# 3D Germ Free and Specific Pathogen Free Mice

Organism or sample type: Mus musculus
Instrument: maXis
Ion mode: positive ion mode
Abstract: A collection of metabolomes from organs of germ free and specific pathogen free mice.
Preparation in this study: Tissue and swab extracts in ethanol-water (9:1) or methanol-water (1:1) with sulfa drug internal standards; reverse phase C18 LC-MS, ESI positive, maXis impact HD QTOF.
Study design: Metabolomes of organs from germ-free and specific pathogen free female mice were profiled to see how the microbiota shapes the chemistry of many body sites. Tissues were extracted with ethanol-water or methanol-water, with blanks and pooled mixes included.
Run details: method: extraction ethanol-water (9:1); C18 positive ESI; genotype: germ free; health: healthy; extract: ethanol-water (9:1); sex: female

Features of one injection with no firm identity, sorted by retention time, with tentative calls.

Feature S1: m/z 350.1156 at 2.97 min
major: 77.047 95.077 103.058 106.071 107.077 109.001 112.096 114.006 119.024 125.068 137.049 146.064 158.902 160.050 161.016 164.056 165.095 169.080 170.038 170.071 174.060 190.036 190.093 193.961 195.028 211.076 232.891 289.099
Ion formula C16H20N3O4S+; adduct and structure open. A better scan would help confirm this.

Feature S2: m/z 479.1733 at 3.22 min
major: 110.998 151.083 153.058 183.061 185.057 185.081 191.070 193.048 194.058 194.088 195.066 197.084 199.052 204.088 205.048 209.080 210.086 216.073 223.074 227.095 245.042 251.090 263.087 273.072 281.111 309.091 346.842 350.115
Tentatively COc1cc(OC2OC(COC3OCC(O)C(O)C3O)C(O)C(O)C2O)cc(OC)c1OC or a related isomer (C20H30O13, [M+H]+). Some main peaks are unassigned, so the spectrum may be mixed.

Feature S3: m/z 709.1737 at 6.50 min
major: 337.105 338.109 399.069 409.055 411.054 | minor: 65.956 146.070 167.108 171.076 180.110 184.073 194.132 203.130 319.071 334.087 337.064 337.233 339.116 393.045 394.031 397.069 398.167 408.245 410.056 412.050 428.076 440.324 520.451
Formula candidates: C30H33N2O18+ 0.08. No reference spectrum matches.

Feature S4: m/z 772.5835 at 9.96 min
major: 184.076 [C12H10NO+] 185.081 341.304 [C21H41O3+] 627.527 628.540 [C37H75NO4P+] 629.540 772.579 [precursor] | minor: 121.108 148.124 149.103 149.132 [C11H17+] 184.033 190.110 195.072 222.110 233.170 244.178 264.973 269.236 289.110 294.127 342.307 413.267 440.243 [C19H39NO8P+] 630.556 [C37H77NO4P+] 631.551 655.494 663.524
Ion formula probably C43H83NO8P+.

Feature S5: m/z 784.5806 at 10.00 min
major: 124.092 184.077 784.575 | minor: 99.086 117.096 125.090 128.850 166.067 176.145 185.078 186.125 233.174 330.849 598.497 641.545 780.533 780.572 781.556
Ion formula probably C44H83NO8P+.

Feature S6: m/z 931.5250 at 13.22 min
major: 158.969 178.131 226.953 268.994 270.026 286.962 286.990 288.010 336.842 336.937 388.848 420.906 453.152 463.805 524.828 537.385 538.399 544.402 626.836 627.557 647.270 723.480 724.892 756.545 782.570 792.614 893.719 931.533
Ion formula probably C49H81NaO13P+. A better scan would help confirm this.
